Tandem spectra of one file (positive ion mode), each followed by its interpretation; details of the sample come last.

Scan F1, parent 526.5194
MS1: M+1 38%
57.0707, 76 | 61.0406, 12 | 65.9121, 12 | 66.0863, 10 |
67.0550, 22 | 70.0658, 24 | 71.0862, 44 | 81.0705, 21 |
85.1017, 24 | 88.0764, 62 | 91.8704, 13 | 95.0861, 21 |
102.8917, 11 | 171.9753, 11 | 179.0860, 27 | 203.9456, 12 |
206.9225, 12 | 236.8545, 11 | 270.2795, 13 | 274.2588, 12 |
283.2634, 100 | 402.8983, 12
Ion formula probably C33H68NO3+. Observed at 13.9 min. CE 55.
Peaks: 57.0707 = C4H9+; 67.0550 = C5H7+; 71.0862 = C5H11+; 81.0705 = C6H9+; 85.1017 = C6H13+; 95.0861 = C7H11+; 270.2795 = C17H36NO+; 283.2634 = C18H35O2+

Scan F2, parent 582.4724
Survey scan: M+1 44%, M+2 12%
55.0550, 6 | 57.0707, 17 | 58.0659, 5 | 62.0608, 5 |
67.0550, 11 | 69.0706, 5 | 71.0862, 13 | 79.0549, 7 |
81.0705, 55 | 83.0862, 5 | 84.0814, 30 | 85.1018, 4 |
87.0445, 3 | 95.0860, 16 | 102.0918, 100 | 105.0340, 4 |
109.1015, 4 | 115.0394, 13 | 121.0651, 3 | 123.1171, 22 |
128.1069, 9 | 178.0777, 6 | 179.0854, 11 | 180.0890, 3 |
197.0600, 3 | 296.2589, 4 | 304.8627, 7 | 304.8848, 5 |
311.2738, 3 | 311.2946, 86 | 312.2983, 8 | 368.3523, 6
Ion formula probably C34H64NO6+. Observed at 13.9 min. CE 55.
Peaks: 55.0550 = C4H7+; 57.0707 = C4H9+; 58.0659 = C3H8N+; 62.0608 = C2H8NO+; 67.0550 = C5H7+; 69.0706 = C5H9+; 71.0862 = C5H11+; 79.0549 = C6H7+; 81.0705 = C6H9+; 83.0862 = C6H11+; 84.0814 = C5H10N+; 85.1018 = C6H13+; 95.0860 = C7H11+; 102.0918 = C5H12NO+; 105.0340 = C7H5O+; 115.0394 = C5H7O3+; 123.1171 = C9H15+; 128.1069 = C7H14NO+; 179.0854 = C14H11+; 296.2589 = C18H34NO2+

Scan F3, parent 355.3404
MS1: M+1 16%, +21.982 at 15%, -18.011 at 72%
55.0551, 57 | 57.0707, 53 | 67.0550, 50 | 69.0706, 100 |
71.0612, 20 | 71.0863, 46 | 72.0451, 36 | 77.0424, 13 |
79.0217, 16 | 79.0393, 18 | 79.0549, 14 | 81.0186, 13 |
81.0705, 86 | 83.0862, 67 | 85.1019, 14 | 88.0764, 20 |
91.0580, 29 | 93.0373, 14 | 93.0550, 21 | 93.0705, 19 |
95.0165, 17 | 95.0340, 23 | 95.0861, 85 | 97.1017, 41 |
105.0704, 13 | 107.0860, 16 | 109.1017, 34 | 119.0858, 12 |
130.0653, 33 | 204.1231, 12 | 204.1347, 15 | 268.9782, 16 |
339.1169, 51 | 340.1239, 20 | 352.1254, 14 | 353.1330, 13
Ion formula probably C22H44NO2+. The selected precursor is its M+1 isotope peak. Observed at 13.9 min. CE 55.

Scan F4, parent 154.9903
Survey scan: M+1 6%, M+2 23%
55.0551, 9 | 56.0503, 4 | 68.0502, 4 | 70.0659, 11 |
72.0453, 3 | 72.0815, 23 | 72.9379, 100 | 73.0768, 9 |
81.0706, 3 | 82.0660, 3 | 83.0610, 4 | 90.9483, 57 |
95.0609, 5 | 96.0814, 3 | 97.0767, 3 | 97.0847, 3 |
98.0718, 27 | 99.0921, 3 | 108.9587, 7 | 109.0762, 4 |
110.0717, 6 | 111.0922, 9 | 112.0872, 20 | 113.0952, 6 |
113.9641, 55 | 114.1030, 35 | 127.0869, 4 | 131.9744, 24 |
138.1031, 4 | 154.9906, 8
Not annotated. Observed at 13.9 min. CE 55.

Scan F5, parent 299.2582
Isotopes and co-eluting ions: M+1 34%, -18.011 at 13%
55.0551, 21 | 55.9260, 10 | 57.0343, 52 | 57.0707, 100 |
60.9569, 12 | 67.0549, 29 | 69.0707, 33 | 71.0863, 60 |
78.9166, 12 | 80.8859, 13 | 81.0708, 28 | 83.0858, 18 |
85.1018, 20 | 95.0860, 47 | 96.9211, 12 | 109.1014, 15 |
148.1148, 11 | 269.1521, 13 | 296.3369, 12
A weak lead: MG 15:0, C18H36O4, [M+H-H2O]+. Observed at 13.9 min. CE 55.
Peaks: 55.0551 = C4H7+; 57.0343 = C3H5O+; 57.0707 = C4H9+; 67.0549 = C5H7+; 69.0707 = C5H9+; 71.0863 = C5H11+; 81.0708 = C6H9+; 83.0858 = C6H11+; 85.1018 = C6H13+; 95.0860 = C7H11+; 109.1014 = C8H13+

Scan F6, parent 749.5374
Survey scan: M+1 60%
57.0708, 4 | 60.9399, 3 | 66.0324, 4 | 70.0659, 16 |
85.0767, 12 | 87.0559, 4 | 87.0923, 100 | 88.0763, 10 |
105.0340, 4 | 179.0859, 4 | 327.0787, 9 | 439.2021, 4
By mass alone: 88.0763 C4H10NO+, 87.0923 C4H11N2+, 85.0767 C4H9N2+. Observed at 13.9 min. CE 55.

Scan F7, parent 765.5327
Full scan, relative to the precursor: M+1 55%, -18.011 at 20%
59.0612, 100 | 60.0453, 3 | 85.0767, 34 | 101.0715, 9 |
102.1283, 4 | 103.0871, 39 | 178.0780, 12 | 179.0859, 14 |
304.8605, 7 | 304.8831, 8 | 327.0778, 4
By mass alone: 103.0871 C4H11N2O+, 101.0715 C4H9N2O+, 85.0767 C4H9N2+. Observed at 13.9 min. CE 55.

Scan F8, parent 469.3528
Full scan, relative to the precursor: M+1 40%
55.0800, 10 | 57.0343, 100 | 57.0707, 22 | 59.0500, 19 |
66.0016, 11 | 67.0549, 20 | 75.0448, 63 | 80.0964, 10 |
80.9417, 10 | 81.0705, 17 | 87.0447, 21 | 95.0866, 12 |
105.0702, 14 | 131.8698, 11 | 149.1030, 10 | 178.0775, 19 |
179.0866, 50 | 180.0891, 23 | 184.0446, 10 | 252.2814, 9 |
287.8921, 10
By mass alone: 105.0702 C8H9+, 87.0447 C4H7O2+, 81.0705 C6H9+, 75.0448 C3H7O2+, 67.0549 C5H7+. Observed at 14.0 min. CE 55.

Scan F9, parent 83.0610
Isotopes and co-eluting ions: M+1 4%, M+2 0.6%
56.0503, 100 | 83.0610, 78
Ion C4H7N2+, likely [M+H]+ of C4H6N2; structure open. Observed at 14.0 min. CE 55.
Peaks: 56.0503 = C3H6N+; 83.0610 = precursor
Candidates for C4H6N2 [M+H]+, with the chance of each: Fomepizole, Cc1cn[nH]c1, p=29%; 4-methylimidazole, Cc1cnc[nH]1, p=8%; 1-Methylimidazole, Cn1ccnc1, p=8%; 2-Methylimidazole, Cc1ncc[nH]1, p=4%; not listed, p=51%

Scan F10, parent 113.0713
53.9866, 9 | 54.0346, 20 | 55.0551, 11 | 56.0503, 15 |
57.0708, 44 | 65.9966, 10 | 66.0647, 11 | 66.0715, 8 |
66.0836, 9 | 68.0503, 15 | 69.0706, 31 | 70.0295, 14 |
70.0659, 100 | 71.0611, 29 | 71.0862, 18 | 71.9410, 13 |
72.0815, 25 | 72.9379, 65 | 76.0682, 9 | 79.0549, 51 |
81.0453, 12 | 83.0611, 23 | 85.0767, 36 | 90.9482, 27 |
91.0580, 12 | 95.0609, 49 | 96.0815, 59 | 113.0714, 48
Ion formula probably C5H9N2O+. The spectrum may be mixed. Observed at 14.0 min. CE 55.
Peaks: 54.0346 = C3H4N+; 55.0551 = C4H7+; 56.0503 = C3H6N+; 57.0708 = C4H9+; 68.0503 = C4H6N+; 70.0295 = C3H4NO+; 70.0659 = C4H8N+; 71.0611 = C3H7N2+; 81.0453 = C4H5N2+; 83.0611 = C4H7N2+; 85.0767 = C4H9N2+; 95.0609 = C5H7N2+; 113.0714 = precursor

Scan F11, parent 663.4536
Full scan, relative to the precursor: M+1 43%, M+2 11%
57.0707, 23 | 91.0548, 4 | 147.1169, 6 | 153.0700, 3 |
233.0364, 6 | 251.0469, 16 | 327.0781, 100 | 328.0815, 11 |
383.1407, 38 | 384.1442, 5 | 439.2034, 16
Ion C42H64O4P+, likely [M+H]+ of C42H63O4P; structure open. Observed at 14.0 min. CE 55.

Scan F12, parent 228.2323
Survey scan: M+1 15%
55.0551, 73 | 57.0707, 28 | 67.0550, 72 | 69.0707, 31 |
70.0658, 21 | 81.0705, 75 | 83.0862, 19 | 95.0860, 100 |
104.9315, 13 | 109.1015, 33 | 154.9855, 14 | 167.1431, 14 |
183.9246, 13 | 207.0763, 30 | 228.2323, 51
Ion C14H30NO+, likely [M+H]+ of C14H29NO; structure open. Observed at 14.0 min. CE 55.
Peaks: 55.0551 = C4H7+; 57.0707 = C4H9+; 67.0550 = C5H7+; 69.0707 = C5H9+; 70.0658 = C4H8N+; 81.0705 = C6H9+; 83.0862 = C6H11+; 95.0860 = C7H11+; 109.1015 = C8H13+; 228.2323 = precursor

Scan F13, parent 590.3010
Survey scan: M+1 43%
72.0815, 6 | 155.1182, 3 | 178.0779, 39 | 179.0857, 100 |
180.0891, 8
Ion formula probably C37H40N3O4+. Observed at 14.0 min. CE 55.
Peaks: 72.0815 = C4H10N+; 178.0779 = C14H10+•; 179.0857 = C14H11+
Candidates for C37H39N3O4 [M+H]+, with the chance of each: CN(CCCNC(=O)OCC1c2ccccc2-c2ccccc21)CCCNC(=O)OCC1c2ccccc2-c2ccccc21 (in silico), p=9%; O=C(NCCCCNCCCNC(=O)OCC1c2ccccc2-c2ccccc21)OCC1c2ccccc2-c2ccccc21 (in silico), p=5%; NCCCNCCCCN(C(=O)OCC1c2ccccc2-c2ccccc21)C(=O)OCC1c2ccccc2-c2ccccc21, p=3%; not listed, p=83%

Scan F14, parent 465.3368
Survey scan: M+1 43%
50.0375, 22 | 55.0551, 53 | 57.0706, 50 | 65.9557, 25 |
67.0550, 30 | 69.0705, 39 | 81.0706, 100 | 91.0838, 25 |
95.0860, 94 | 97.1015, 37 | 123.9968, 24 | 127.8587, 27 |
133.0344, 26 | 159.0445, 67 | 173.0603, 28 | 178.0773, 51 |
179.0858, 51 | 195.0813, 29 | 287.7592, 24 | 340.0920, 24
Ion formula probably C31H45O3+. Observed at 14.0 min. CE 55.
Peaks: 55.0551 = C4H7+; 57.0706 = C4H9+; 67.0550 = C5H7+; 69.0705 = C5H9+; 81.0706 = C6H9+; 95.0860 = C7H11+; 97.1015 = C7H13+; 159.0445 = C10H7O2+; 173.0603 = C11H9O2+; 179.0858 = C14H11+; 195.0813 = C14H11O+

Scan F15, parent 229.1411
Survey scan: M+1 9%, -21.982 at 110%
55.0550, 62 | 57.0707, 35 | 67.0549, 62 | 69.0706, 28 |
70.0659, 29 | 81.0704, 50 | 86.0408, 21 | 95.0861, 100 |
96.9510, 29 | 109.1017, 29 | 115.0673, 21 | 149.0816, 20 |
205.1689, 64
By mass alone: 149.0816 C6H13O4+. Observed at 14.0 min. CE 55.

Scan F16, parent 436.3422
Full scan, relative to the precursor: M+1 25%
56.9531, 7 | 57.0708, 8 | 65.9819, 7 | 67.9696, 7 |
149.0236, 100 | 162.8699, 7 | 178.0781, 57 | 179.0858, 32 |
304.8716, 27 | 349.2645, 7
Tentatively Diisononyl phthalate, CC(C)CCCCCCOC(=O)c1ccccc1C(=O)OCCCCCCC(C)C or a related isomer (C26H42O4, [M+NH4]+). Class: Benzene and substituted derivatives. Observed at 14.0 min. CE 55.
Peaks: 57.0708 = C4H9+; 149.0236 = C8H5O3+; 178.0781 = C14H10+•; 179.0858 = C14H11+
Candidates for C26H42O4 [M+NH4]+, with the chance of each: Diisononyl phthalate, CC(C)CCCCCCOC(=O)c1ccccc1C(=O)OCCCCCCC(C)C, p=47%; Dinonyl phthalate, CCCCCCCCCOC(=O)c1ccccc1C(=O)OCCCCCCCCC, p=7%; Octyl decyl phthalate, CCCCCCCCCCOC(=O)c1ccccc1C(=O)OCCCCCCCC, p=6%; Di(2,6-dimethyl-4-heptyl) phthalate, CC(C)CC(CC(C)C)OC(=O)c1ccccc1C(=O)OC(CC(C)C)CC(C)C, p=3%; not listed, p=37%

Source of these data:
Sample origin: Bacteroides thetaiotaomicron
Mass spectrometer: Thermo Q-Exactive HF
Treatment: 13C-labelled inulin tracer
Time: 24 h
Material: microbial cells
Method: Fmoc-derivatization-LC-HRMS
Strain: ATCC 29148
This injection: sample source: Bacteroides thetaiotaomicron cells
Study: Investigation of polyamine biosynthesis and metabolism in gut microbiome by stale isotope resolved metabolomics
